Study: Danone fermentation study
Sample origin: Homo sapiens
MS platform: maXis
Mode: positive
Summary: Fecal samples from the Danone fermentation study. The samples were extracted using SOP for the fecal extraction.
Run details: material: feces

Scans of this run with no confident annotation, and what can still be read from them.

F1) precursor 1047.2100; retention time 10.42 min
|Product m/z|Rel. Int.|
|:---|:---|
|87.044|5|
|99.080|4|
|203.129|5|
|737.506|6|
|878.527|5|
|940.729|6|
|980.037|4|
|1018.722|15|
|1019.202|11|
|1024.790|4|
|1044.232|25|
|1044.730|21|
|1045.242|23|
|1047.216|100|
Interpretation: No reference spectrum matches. Formula: undetermined. Small ions: 99.080 C6H11O+, 87.044 C4H7O2+.

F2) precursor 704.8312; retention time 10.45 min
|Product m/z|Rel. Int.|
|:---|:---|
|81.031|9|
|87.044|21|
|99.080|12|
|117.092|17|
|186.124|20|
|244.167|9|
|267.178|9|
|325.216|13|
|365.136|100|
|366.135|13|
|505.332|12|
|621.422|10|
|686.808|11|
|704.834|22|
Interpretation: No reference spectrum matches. Formula: undetermined. Small ions: 117.092 C6H13O2+, 99.080 C6H11O+, 87.044 C4H7O2+.

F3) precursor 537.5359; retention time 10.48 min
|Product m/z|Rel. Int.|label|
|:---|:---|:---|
|281.295|20|C18H37N2+|
|282.280|100|C18H36NO+|
|283.283|17||
|299.307|24|C18H39N2O+|
|300.308|6||
|537.536|88|C34H69N2O2+ precursor|
Interpretation: Tentatively N-[2-(hexadecanoylamino)ethyl]hexadecanamide, CCCCCCCCCCCCCCCC(=O)NCCNC(=O)CCCCCCCCCCCCCCC or a related isomer (C34H68N2O2, [M+H]+). Likely class: Fatty Acyls.
Possible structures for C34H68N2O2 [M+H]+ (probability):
- N-[2-(hexadecanoylamino)ethyl]hexadecanamide, CCCCCCCCCCCCCCCC(=O)NCCNC(=O)CCCCCCCCCCCCCCC: 68%
- not listed: 32%

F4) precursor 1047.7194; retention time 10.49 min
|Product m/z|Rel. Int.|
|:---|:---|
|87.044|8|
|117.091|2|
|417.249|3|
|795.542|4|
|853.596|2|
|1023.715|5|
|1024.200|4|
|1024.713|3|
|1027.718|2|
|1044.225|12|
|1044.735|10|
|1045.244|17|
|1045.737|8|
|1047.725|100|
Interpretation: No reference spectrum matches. Formula: undetermined. Small ions: 117.091 C6H13O2+, 87.044 C4H7O2+.

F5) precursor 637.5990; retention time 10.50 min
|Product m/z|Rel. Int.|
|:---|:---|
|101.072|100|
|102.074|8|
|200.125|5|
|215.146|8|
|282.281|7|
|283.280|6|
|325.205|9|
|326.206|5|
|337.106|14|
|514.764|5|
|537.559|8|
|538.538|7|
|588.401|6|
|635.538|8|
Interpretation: Likely inorganic or metal-containing ion. A better scan would help confirm this.

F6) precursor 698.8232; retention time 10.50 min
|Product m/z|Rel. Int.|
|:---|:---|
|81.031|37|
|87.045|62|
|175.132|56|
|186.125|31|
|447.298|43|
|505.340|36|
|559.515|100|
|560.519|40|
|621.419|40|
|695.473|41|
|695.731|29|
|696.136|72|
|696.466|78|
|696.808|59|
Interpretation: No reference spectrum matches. Formula: undetermined. Small ions: 87.045 C4H7O2+.

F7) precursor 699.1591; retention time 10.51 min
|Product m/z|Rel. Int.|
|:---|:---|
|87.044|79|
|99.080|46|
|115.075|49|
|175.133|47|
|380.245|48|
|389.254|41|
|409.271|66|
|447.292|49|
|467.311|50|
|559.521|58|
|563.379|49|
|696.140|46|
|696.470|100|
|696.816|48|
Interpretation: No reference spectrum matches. Formula: undetermined. Small ions: 99.080 C6H11O+, 87.044 C4H7O2+.

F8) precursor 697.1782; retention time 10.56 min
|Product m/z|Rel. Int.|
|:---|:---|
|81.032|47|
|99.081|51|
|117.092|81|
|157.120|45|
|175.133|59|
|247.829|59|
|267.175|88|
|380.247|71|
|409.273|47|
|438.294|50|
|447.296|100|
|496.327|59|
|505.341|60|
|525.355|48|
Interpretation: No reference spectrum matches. Formula: undetermined. Small ions: 117.092 C6H13O2+, 99.081 C6H11O+.

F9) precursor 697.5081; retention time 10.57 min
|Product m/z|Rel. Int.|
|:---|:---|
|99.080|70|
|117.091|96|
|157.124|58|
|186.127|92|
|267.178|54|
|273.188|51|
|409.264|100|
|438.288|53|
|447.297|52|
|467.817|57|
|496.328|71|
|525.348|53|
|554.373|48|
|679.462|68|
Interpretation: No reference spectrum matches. Formula: undetermined. Small ions: 117.091 C6H13O2+.

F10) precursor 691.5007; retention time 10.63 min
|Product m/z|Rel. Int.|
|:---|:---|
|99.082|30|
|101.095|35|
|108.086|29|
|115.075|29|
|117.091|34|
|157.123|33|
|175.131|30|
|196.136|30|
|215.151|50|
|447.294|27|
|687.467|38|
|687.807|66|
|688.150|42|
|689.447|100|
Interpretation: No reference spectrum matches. Formula: undetermined. Small ions: 117.091 C6H13O2+, 115.075 C6H11O2+.

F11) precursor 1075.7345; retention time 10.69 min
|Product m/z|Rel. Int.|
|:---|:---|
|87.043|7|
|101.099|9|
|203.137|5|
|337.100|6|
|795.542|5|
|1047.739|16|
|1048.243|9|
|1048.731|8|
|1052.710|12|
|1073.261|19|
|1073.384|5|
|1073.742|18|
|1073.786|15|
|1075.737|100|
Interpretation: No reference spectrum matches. Formula: undetermined. Mass differences fit CO to 1047.739.

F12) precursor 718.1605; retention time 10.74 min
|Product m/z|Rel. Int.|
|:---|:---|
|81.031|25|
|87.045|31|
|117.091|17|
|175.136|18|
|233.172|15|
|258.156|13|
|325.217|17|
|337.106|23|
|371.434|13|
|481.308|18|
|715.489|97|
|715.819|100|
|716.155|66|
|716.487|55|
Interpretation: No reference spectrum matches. Formula: undetermined. Small ions: 117.091 C6H13O2+, 87.045 C4H7O2+.

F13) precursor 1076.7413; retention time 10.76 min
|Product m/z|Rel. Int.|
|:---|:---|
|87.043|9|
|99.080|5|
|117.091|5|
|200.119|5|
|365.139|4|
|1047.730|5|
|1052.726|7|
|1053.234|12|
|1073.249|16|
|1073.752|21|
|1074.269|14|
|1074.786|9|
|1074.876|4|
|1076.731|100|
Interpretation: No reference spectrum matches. Formula: undetermined. Small ions: 117.091 C6H13O2+.

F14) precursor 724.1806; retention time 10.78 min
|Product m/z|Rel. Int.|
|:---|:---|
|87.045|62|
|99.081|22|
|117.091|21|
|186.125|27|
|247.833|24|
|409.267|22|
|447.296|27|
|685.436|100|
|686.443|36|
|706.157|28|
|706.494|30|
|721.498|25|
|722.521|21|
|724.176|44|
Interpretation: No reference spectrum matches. Formula: undetermined. Small ions: 117.091 C6H13O2+, 99.081 C6H11O+, 87.045 C4H7O2+.

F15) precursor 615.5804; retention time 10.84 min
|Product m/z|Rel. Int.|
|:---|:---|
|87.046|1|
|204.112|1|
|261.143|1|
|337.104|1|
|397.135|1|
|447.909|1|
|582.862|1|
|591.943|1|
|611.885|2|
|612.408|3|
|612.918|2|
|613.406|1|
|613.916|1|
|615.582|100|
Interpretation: Best ion formula, uncertain: C38H76N2NaO2+. Another ion of the same compound would help confirm this.

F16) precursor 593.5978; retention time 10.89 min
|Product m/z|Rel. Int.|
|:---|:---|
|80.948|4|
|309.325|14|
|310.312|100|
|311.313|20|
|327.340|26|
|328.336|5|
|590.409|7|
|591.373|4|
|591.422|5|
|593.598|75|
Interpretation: Best ion formula, uncertain: C38H77N2O2+. A better scan would help confirm this.

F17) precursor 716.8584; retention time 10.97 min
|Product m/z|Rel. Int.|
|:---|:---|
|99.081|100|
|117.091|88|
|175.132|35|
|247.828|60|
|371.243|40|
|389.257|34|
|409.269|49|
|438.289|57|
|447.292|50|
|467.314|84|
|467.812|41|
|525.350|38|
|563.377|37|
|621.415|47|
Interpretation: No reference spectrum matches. Formula: undetermined. Small ions: 117.091 C6H13O2+, 99.081 C6H11O+.

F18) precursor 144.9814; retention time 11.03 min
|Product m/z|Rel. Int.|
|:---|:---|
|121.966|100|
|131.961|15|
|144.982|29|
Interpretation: Likely inorganic or metal-containing ion.

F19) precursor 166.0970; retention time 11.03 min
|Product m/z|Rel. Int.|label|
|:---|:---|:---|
|124.087|92|C6H10N3+ (loss of C2H2O)|
|125.067|8||
|125.090|6||
|166.097|100|C8H12N3O+ precursor|
Interpretation: Likely formula C8H11N3O ([M+H]+, ion C8H12N3O+). A better scan would help confirm this.

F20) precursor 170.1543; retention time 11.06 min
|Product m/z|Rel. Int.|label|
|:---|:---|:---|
|88.955|3||
|111.119|11||
|112.119|3||
|128.143|53|C8H18N+ (loss of C2H2O)|
|129.151|2||
|130.059|3||
|149.102|6||
|170.153|100|C10H20NO+ precursor|
Interpretation: Likely formula C10H19NO ([M+H]+, ion C10H20NO+). A better scan would help confirm this.

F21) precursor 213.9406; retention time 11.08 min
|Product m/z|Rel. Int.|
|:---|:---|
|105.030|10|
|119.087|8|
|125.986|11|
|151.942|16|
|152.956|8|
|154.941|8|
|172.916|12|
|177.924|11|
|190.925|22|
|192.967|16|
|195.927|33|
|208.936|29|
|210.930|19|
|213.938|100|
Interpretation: Likely inorganic or metal-containing ion.

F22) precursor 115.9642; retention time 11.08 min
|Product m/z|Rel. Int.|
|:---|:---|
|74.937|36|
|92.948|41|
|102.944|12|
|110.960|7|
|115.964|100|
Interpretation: Likely inorganic or metal-containing ion.

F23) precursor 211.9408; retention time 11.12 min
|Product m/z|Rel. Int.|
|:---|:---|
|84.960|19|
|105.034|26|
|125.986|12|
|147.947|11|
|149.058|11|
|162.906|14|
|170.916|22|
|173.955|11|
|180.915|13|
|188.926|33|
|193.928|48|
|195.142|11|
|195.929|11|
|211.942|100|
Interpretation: Likely inorganic or metal-containing ion.

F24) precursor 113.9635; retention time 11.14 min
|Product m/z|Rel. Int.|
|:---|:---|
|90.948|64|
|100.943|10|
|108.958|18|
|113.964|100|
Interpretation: Likely inorganic or metal-containing ion.

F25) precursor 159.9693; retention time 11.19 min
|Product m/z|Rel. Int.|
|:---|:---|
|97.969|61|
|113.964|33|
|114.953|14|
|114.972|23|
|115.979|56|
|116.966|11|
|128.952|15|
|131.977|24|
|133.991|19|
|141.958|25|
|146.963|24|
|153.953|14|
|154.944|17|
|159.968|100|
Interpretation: Likely inorganic or metal-containing ion.

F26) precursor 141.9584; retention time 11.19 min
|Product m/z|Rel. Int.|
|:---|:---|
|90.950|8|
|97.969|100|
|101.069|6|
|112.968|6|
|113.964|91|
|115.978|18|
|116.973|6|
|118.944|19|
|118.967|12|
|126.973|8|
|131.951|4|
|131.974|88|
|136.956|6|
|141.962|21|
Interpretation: Likely inorganic or metal-containing ion.

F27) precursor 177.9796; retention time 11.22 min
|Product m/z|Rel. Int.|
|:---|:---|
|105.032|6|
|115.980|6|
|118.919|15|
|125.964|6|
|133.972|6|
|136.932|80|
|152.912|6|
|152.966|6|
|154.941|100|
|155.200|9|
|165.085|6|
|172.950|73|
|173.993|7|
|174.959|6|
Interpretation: Likely inorganic or metal-containing ion.

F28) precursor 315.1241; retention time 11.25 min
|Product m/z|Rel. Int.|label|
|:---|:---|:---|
|105.033|13|C7H5O+ benzoyl|
|149.060|100|C9H9O2+ (piece *CCOC(=O)c1ccccc1)|
|150.064|11||
Interpretation: [M+H]+ of C18H18O5, probably Diethylene glycol dibenzoate, O=C(OCCOCCOC(=O)c1ccccc1)c1ccccc1. A better scan would help confirm this.
Possible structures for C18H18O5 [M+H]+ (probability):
- Diethylene glycol dibenzoate, O=C(OCCOCCOC(=O)c1ccccc1)c1ccccc1: 79%
- not listed: 21%

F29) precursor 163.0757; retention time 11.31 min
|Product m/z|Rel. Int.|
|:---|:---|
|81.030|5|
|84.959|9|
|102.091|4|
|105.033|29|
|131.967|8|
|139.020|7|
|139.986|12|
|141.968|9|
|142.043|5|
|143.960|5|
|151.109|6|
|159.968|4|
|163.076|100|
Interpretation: The ion is C10H11O2+. A better scan would help confirm this.
